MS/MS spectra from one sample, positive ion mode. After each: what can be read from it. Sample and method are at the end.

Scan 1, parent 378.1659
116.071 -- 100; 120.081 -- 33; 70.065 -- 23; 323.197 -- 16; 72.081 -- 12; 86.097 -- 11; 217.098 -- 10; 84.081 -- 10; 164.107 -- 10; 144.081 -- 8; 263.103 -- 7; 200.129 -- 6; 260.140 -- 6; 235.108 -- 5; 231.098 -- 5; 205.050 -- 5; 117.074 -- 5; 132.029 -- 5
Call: Likely Phe-Asp-Pro, NC(Cc1ccccc1)C(=O)NC(CC(=O)O)C(=O)N1CCCC1C(=O)O or a close isomer (C18H23N3O6, [M+H]+). Class: Carboxylic acids and derivatives. Estimated probability 0.73. It comes off at 126 s.
Annotated peaks: 263.103 C13H15N2O4+ (C5H9NO2 lost); 260.140 C14H18N3O2+ (C4H6O4 lost); 235.108 C12H15N2O3+ (C6H9NO3 lost); 231.098 C9H15N2O5+ (C9H9NO lost); 217.098 C12H13N2O2+ (C6H11NO4 lost); 205.050 C11H9O4+ (C7H15N3O2 lost); 200.129 C10H18NO3+ (C8H6N2O3 lost); 164.107 C10H14NO+; 144.081 C10H10N+; 132.029 C4H6NO4+; 120.081 C8H10N+; 116.071 C5H10NO2+; 86.097 C5H12N+; 84.081 C5H10N+; 72.081 C4H10N+; 70.065 C4H8N+
Ranked candidates for C18H23N3O6 [M+H]+: Phe-Asp-Pro, NC(Cc1ccccc1)C(=O)NC(CC(=O)O)C(=O)N1CCCC1C(=O)O (73%); none of these (27%)

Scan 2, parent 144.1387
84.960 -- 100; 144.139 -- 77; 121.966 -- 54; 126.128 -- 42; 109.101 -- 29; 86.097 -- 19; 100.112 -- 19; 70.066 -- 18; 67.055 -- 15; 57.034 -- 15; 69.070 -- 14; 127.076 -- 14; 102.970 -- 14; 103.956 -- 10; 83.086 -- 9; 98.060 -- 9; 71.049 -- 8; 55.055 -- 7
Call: Ion C8H18NO+, likely [M+H]+ of C8H17NO; structure open. It comes off at 127 s.

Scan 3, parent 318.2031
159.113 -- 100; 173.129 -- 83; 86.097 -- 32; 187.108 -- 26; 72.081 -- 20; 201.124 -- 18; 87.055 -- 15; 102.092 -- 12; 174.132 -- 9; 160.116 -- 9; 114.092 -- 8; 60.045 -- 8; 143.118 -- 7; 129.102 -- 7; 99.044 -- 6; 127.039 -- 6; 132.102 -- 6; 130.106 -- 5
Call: [M+H]+ of C14H27N3O5; a weak lead is Ser-Val-Leu, CC(C)CC(NC(=O)C(NC(=O)C(N)CO)C(C)C)C(=O)O or something close to it. Class: Carboxylic acids and derivatives. Estimated probability 0.51. It comes off at 131 s.
Annotated peaks: 201.124 C9H17N2O3+ (C5H11NO2 lost); 187.108 C8H15N2O3+ (C6H13NO2 lost); 173.129 C8H17N2O2+ (C6H11NO3 lost); 159.113 C7H15N2O2+ (C7H13NO3 lost); 143.118 C7H15N2O+ (C7H13NO4 lost); 132.102 C6H14NO2+ (C8H14N2O3 lost); 129.102 C6H13N2O+ (C8H15NO4 lost); 127.039 C6H7O3+ (C8H21N3O2 lost); 114.092 C6H12NO+; 102.092 C5H12NO+; 99.044 C5H7O2+; 87.055 C3H7N2O+; 86.097 C5H12N+; 72.081 C4H10N+; 60.045 C2H6NO+
Ranked candidates for C14H27N3O5 [M+H]+: Ser-Val-Ile, CCC(C)C(NC(=O)C(NC(=O)C(N)CO)C(C)C)C(=O)O (20%); Ser-Val-Leu, CC(C)CC(NC(=O)C(NC(=O)C(N)CO)C(C)C)C(=O)O (15%); Ser-Leu-Val, CC(C)CC(NC(=O)C(N)CO)C(=O)NC(C(=O)O)C(C)C (7%); none of these (58%)

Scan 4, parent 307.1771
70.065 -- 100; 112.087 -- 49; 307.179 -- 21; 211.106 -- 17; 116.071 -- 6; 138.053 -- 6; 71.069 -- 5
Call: Small ions: 116.071 C5H10NO2+, 112.087 C5H10N3+, 70.065 C4H8N+. Often a marker: 70.065 (proline immonium); isomers are possible. Formula candidates: C15H23N4O3+ 0.11. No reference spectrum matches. It comes off at 131 s.

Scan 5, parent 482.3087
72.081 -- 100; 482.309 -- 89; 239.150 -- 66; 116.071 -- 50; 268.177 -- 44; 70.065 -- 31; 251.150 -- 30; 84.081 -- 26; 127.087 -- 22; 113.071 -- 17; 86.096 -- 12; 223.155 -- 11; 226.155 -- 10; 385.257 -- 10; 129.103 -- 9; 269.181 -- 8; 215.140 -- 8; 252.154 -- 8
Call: Best ion formula, uncertain: C22H40N7O5+. Estimated probability 0.54. It comes off at 131 s.
Annotated peaks: 482.309 C22H40N7O5+ (precursor); 385.257 C17H33N6O4+ (C5H7NO lost); 268.177 C12H22N5O2+; 251.150 C12H19N4O2+; 239.150 C11H19N4O2+; 226.155 C11H20N3O2+; 223.155 C11H19N4O+; 215.140 C10H19N2O3+; 129.103 C6H13N2O+; 127.087 C6H11N2O+; 116.071 C5H10NO2+; 113.071 C5H9N2O+; 86.096 C5H12N+; 84.081 C5H10N+; 72.081 C4H10N+; 70.065 C4H8N+

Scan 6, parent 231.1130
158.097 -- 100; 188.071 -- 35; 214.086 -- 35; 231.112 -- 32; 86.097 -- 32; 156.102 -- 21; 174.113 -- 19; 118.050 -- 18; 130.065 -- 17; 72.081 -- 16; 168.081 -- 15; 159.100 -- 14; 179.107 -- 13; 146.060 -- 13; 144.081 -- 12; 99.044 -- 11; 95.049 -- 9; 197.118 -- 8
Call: Likely Tetrahydroharman-3-carboxylic acid, CC1NC(C(=O)O)Cc2c1[nH]c1ccccc21 (C13H14N2O2, [M+H]+). Estimated probability 0.75. It comes off at 133 s.
Annotated peaks: 231.112 C13H15N2O2+ (precursor); 214.086 C13H12NO2+ (NH3 lost); 188.071 C11H10NO2+ (C2H5N lost); 168.081 C12H10N+ (CH5NO2 lost); 158.097 C11H12N+ (C2H3NO2 lost); 146.060 C9H8NO+ (C4H7NO lost); 144.081 C10H10N+ (C3H5NO2 lost); 130.065 C9H8N+ indolylmethyl (quinolinium); 99.044 C5H7O2+ (C8H8N2 lost); 95.049 C6H7O+ (C7H8N2O lost); 72.081 C4H10N+ (C9H5NO2 lost)
Ranked candidates for C13H14N2O2 [M+H]+: Tetrahydroharman-3-carboxylic acid, CC1NC(C(=O)O)Cc2c1[nH]c1ccccc21 (75%); CC1c2c([nH]c3ccccc23)CNC1C(=O)O (6%); none of these (19%)

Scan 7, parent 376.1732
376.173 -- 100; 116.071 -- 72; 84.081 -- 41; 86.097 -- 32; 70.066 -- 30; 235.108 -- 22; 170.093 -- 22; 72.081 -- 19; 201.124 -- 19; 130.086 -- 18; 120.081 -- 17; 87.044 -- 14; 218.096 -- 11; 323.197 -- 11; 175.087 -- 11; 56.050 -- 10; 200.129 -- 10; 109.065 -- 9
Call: Ion C18H27NNaO6+, likely [M+Na]+ of C18H27NO6; structure open. Another ion of the same compound would help confirm this. Estimated probability 0.81. It comes off at 141 s.
Annotated peaks: 376.173 C18H27NNaO6+ (precursor); 218.096 C16H12N+ (C2H15NaO6 lost); 200.129 C10H18NO3+ (C8H9NaO3 lost); 130.086 C6H12NO2+; 120.081 C8H10N+; 116.071 C5H10NO2+; 109.065 C7H9O+; 87.044 C4H7O2+; 86.097 C5H12N+; 84.081 C5H10N+; 72.081 C4H10N+; 70.066 C4H8N+; 56.050 C3H6N+

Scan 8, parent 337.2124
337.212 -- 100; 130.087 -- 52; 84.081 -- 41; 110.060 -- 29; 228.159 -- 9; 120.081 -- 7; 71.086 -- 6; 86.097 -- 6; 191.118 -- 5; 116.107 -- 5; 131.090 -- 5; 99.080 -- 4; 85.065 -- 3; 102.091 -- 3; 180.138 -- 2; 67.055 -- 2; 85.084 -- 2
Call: Ion C18H29N2O4+, likely [M+H]+ of C18H28N2O4; structure open. Class: Carboxylic acids and derivatives. Estimated probability 0.80. It comes off at 145 s.
Annotated peaks: 337.212 C18H29N2O4+ (precursor); 228.159 C12H22NO3+ (C6H7NO lost); 191.118 C11H15N2O+ (C7H14O3 lost); 180.138 C11H18NO+ (C7H11NO3 lost); 130.087 C6H12NO2+; 120.081 C8H10N+; 116.107 C6H14NO+; 110.060 C6H8NO+; 102.091 C5H12NO+; 99.080 C6H11O+; 86.097 C5H12N+; 85.065 C5H9O+; 84.081 C5H10N+; 71.086 C5H11+; 67.055 C5H7+

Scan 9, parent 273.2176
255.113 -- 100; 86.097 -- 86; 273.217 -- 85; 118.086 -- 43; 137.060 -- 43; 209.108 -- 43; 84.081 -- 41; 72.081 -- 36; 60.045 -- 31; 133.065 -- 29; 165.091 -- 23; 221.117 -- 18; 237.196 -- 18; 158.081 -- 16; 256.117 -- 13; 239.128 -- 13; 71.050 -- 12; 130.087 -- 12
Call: Neutral losses: 2 H2O to 237.196. Small ions: 158.081 C7H12NO3+, 130.087 C6H12NO2+, 118.086 C5H12NO2+, 86.097 C5H12N+, 84.081 C5H10N+, 72.081 C4H10N+, 71.050 C4H7O+, 60.045 C2H6NO+. Often a marker: 86.097 (leucine or isoleucine immonium), 84.081 (lysine or pipecolate immonium); isomers are possible. No formula scored well. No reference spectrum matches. It comes off at 146 s.

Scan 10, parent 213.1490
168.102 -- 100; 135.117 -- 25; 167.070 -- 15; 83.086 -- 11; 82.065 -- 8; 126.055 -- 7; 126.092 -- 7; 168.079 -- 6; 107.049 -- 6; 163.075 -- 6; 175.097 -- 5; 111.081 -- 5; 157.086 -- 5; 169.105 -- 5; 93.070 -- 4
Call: Ion C12H21O3+, likely [M+H]+ of C12H20O3; structure open. Much of the strong signal is not assigned to this ion. It comes off at 157 s.

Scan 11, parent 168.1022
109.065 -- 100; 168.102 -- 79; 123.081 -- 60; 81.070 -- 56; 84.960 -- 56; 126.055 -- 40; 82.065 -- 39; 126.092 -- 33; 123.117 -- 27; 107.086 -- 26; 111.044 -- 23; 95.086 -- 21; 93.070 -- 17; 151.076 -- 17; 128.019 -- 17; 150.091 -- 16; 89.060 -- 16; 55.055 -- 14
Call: Ion C9H14NO2+, likely [M+H]+ of C9H13NO2; structure open. Estimated probability 0.75. It comes off at 158 s.
Annotated peaks: 168.102 C9H14NO2+ (precursor); 151.076 C9H11O2+ (NH3 lost); 150.091 C9H12NO+ (H2O lost); 126.092 C7H12NO+ (C2H2O lost); 126.055 C6H8NO2+ (C3H6 lost); 123.081 C8H11O+ (CH3NO lost); 111.044 C6H7O2+ (C3H7N lost); 109.065 C7H9O+ (C2H5NO lost); 107.086 C8H11+ (CH3NO2 lost); 95.086 C7H11+ (C2H3NO2 lost); 93.070 C7H9+ (C2H5NO2 lost); 82.065 C5H8N+ (C4H6O2 lost); 81.070 C6H9+ (C3H5NO2 lost); 55.055 C4H7+ (C5H7NO2 lost)
Ranked candidates for C9H13NO2 [M+H]+: Azaspirodecanedione, O=C1CC2(CCCC2)CC(=O)N1 (42%); none of these (58%)

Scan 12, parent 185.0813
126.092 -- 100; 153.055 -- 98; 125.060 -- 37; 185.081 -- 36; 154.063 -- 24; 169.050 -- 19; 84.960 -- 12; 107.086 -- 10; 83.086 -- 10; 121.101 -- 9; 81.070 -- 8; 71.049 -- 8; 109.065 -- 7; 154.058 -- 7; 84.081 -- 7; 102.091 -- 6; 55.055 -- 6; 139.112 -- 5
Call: Ion C9H13O4+, likely [M+H]+ of C9H12O4; structure open. Estimated probability 0.97. It comes off at 162 s.
Annotated peaks: 185.081 C9H13O4+ (precursor); 169.050 C8H9O4+ (CH4 lost); 154.063 C8H10O3+•; 153.055 C8H9O3+ (CH4O lost); 125.060 C7H9O2+ (C2H4O2 lost); 109.065 C7H9O+ (C2H4O3 lost); 107.086 C8H11+ (CH2O4 lost); 83.086 C6H11+ (C3H2O4 lost); 81.070 C6H9+ (C3H4O4 lost); 71.049 C4H7O+ (C5H6O3 lost); 55.055 C4H7+ (C5H6O4 lost)
Ranked candidates for C9H12O4 [M+H]+: 2,4,5-trimethoxyphenol, COc1cc(OC)c(OC)cc1O (20%); 3,4,5-Trimethoxyphenol, COc1cc(O)cc(OC)c1OC (8%); none of these (72%)

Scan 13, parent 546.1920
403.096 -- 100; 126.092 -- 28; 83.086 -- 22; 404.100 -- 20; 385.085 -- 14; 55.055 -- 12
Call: Small ions: 126.092 C7H12NO+, 83.086 C6H11+, 55.055 C4H7+. No formula scored well. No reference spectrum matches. It comes off at 165 s.

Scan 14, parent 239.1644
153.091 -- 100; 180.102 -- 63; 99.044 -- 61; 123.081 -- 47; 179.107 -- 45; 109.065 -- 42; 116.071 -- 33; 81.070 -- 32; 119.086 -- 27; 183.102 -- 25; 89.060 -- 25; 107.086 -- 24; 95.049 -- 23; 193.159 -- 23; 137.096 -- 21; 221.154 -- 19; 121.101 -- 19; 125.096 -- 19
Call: Neutral losses: H2O to 221.154, CH2O2 to 193.159, C4H8 to 183.102. Small ions: 137.096 C9H13O+, 125.096 C8H13O+, 123.081 C8H11O+, 121.101 C9H13+, 119.086 C9H11+, 109.065 C7H9O+, 107.086 C8H11+, 99.044 C5H7O2+, 95.049 C6H7O+, 89.060 C4H9O2+, 81.070 C6H9+. Often a marker: 89.060 (polyethylene glycol unit); isomers are possible. No formula scored well. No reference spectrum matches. It comes off at 168 s.

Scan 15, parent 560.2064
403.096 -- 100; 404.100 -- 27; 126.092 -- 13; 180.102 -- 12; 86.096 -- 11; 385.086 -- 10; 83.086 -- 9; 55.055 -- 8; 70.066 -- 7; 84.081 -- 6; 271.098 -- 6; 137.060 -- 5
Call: Small ions: 126.092 C7H12NO+, 86.096 C5H12N+, 84.081 C5H10N+, 83.086 C6H11+, 70.066 C4H8N+, 55.055 C4H7+. No formula scored well. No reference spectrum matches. It comes off at 173 s.

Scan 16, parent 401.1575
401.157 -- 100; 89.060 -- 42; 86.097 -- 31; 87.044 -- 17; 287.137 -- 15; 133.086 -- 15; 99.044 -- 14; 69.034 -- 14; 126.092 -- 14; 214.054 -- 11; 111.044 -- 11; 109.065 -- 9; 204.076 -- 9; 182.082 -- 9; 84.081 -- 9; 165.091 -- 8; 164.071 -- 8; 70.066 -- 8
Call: Small ions: 133.086 C6H13O3+, 126.092 C7H12NO+, 111.044 C6H7O2+, 109.065 C7H9O+, 99.044 C5H7O2+, 89.060 C4H9O2+, 87.044 C4H7O2+, 86.097 C5H12N+, 84.081 C5H10N+, 70.066 C4H8N+, 69.034 C4H5O+. Often a marker: 133.086 (polyethylene glycol unit), 89.060 (polyethylene glycol unit), 86.097 (leucine or isoleucine immonium); isomers are possible. No formula scored well. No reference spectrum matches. It comes off at 175 s.

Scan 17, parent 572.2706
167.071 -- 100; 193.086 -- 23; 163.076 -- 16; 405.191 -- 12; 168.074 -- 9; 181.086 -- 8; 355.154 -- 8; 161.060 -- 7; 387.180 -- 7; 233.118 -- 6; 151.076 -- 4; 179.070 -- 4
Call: [M+NH4]+ of C27H38O12; a weak lead is Ssioriside, COc1cc(CC(CO)C(COC2OCC(O)C(O)C2O)Cc2cc(OC)c(O)c(OC)c2)cc(OC)c1O or something close to it. Class: Lignan glycosides. Estimated probability 0.69. It comes off at 175 s.
Annotated peaks: 405.191 C22H29O7+ (C5H13NO5 lost); 233.118 C14H17O3+; 193.086 C11H13O3+; 181.086 C10H13O3+; 179.070 C10H11O3+; 167.071 C9H11O3+; 163.076 C10H11O2+; 161.060 C10H9O2+; 151.076 C9H11O2+
Ranked candidates for C27H38O12 [M+NH4]+: Ssioriside, COc1cc(CC(CO)C(COC2OCC(O)C(O)C2O)Cc2cc(OC)c(O)c(OC)c2)cc(OC)c1O (69%); none of these (31%)

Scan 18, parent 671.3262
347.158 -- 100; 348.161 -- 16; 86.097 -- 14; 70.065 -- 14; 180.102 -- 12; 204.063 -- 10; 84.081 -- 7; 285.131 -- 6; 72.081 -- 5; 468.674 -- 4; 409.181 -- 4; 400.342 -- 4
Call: Small ions: 86.097 C5H12N+, 84.081 C5H10N+, 72.081 C4H10N+, 70.065 C4H8N+. No formula scored well. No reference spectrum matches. It comes off at 176 s.

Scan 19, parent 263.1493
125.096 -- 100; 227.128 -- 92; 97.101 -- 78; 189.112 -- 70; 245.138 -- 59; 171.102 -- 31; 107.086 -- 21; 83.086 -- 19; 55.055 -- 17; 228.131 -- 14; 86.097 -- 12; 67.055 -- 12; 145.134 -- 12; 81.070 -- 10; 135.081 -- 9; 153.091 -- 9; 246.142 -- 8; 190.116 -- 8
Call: Neutral losses: H2O to 245.138, 2 H2O to 227.128, C6H12O6 to 83.086. Small ions: 171.102 C9H15O3+, 145.134 C7H17N2O+, 125.096 C8H13O+, 97.101 C7H13+, 86.097 C5H12N+, 83.086 C6H11+, 81.070 C6H9+, 67.055 C5H7+, 55.055 C4H7+. No formula scored well. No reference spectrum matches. It comes off at 178 s.

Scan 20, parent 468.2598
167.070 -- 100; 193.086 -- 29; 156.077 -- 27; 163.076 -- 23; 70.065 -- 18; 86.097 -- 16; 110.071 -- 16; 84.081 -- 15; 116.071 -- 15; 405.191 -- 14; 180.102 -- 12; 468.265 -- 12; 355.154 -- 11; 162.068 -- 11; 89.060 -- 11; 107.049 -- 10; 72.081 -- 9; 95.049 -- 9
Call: Best ion formula, uncertain: C24H38NO8+. Estimated probability 0.60. It comes off at 181 s.
Annotated peaks: 468.265 C24H38NO8+ (precursor); 405.191 C22H29O7+ (C2H9NO lost); 355.154 C21H23O5+ (C3H15NO3 lost); 193.086 C11H13O3+; 180.102 C10H14NO2+; 167.070 C9H11O3+; 163.076 C10H11O2+; 162.068 C10H10O2+•; 107.049 C7H7O+; 95.049 C6H7O+; 89.060 C4H9O2+

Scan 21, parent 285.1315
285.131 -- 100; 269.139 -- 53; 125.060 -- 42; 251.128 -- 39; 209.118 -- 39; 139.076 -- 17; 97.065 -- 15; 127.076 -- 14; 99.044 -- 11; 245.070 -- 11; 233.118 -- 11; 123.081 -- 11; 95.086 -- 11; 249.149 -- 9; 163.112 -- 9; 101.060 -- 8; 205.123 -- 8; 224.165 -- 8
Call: Small ions: 163.112 C11H15O+, 127.076 C7H11O2+, 123.081 C8H11O+, 101.060 C5H9O2+, 99.044 C5H7O2+, 97.065 C6H9O+, 95.086 C7H11+. No formula scored well. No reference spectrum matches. It comes off at 183 s.

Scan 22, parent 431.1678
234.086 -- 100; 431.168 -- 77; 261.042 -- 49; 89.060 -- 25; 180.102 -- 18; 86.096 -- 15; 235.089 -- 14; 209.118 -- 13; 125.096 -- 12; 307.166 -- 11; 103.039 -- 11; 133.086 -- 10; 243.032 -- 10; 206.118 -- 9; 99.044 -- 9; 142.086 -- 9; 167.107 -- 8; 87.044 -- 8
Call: Small ions: 142.086 C7H12NO2+, 133.086 C6H13O3+, 125.096 C8H13O+, 103.039 C4H7O3+, 99.044 C5H7O2+, 89.060 C4H9O2+, 87.044 C4H7O2+, 86.096 C5H12N+. Often a marker: 89.060 (polyethylene glycol unit); isomers are possible. No formula scored well. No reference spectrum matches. It comes off at 185 s.

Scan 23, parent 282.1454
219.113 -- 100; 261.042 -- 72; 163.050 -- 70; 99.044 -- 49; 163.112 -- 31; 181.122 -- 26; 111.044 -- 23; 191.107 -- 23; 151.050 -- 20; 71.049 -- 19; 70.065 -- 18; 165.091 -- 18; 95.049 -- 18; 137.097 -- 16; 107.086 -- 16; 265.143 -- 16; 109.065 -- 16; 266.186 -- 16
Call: Small ions: 163.112 C11H15O+, 137.097 C9H13O+, 111.044 C6H7O2+, 109.065 C7H9O+, 107.086 C8H11+, 99.044 C5H7O2+, 95.049 C6H7O+, 71.049 C4H7O+, 70.065 C4H8N+. Often a marker: 70.065 (proline immonium); isomers are possible. No formula scored well. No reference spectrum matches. It comes off at 187 s.

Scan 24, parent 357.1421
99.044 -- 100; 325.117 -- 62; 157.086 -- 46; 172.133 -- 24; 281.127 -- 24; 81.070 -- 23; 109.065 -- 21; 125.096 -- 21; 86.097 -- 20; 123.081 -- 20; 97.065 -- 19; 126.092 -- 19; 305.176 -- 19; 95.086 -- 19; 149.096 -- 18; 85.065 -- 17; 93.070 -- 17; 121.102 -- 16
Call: Ion C17H22N2NaO5+, likely [M+Na]+ of C17H22N2O5; structure open. Another ion of the same compound would help confirm this. Estimated probability 0.78. It comes off at 198 s.
Annotated peaks: 325.117 C16H18N2NaO4+ (CH4O lost); 281.127 C15H18N2NaO2+ (C2H4O3 lost); 172.133 C9H18NO2+ (C8H4NNaO3 lost); 157.086 C8H13O3+; 149.096 C10H13O+; 126.092 C7H12NO+; 125.096 C8H13O+; 123.081 C8H11O+; 121.102 C9H13+; 109.065 C7H9O+; 99.044 C5H7O2+; 97.065 C6H9O+; 95.086 C7H11+; 93.070 C7H9+; 86.097 C5H12N+; 85.065 C5H9O+; 81.070 C6H9+

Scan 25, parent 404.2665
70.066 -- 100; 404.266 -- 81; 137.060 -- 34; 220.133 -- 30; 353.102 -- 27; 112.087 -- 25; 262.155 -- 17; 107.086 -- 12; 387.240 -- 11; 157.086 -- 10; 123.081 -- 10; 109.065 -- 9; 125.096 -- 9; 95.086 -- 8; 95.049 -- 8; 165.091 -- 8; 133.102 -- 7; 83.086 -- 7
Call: Ion C21H34N5O3+, likely [M+H]+ of C21H33N5O3; structure open. Estimated probability 0.76. It comes off at 198 s.
Annotated peaks: 404.266 C21H34N5O3+ (precursor); 387.240 C21H31N4O3+ (NH3 lost); 262.155 C14H20N3O2+ (C7H14N2O lost); 220.133 C13H18NO2+ (C8H16N4O lost); 165.091 C10H13O2+; 157.086 C8H13O3+; 137.060 C8H9O2+; 133.102 C10H13+; 125.096 C8H13O+; 123.081 C8H11O+; 112.087 C5H10N3+; 109.065 C7H9O+; 107.086 C8H11+; 95.086 C7H11+; 95.049 C6H7O+; 83.086 C6H11+; 70.066 C4H8N+

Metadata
Organism or sample type: Homo sapiens
Acquired on: Q Exactive
Study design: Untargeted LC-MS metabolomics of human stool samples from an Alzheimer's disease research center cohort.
This injection: material: stool
Title: U19 Stanford ADRC Samples
Tags: metabolomics, stool samples
MassIVE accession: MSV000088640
